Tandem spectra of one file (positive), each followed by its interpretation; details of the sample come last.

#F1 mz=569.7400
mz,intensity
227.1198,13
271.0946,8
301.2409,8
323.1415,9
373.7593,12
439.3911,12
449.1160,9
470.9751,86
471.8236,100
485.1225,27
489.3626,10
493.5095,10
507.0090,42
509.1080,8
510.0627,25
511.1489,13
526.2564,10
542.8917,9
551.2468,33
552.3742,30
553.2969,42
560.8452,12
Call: Reads as inorganic or metal-containing ion. This scan alone may not settle the call. Confidence 0.78. RT 232 s.

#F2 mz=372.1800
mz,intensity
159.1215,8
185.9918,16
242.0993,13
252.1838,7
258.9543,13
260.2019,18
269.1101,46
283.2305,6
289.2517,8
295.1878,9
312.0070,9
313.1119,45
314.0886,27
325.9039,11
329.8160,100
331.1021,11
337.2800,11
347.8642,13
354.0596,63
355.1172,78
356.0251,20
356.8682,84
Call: Tentative composition C21H26NO5+. Some main peaks are unassigned, so the spectrum may be mixed. RT 242 s.

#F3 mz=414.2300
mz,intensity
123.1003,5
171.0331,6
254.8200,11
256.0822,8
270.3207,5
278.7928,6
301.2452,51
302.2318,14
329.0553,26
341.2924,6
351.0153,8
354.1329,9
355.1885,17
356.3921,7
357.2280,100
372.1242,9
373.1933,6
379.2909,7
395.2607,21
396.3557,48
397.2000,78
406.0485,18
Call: Formula candidates: C19H37NNaO5S+ (38% of fragment height). If right, neutral C19H37NO5S, [M+Na]+. If C19H37NNaO5S+: assigned ions: 397.2000 C19H34NaO5S+, 302.2318 C16H32NO4+, 171.0331 C4H11O5S+. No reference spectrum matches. RT 407 s.

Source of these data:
Instrument: LTQ Velos ETD
This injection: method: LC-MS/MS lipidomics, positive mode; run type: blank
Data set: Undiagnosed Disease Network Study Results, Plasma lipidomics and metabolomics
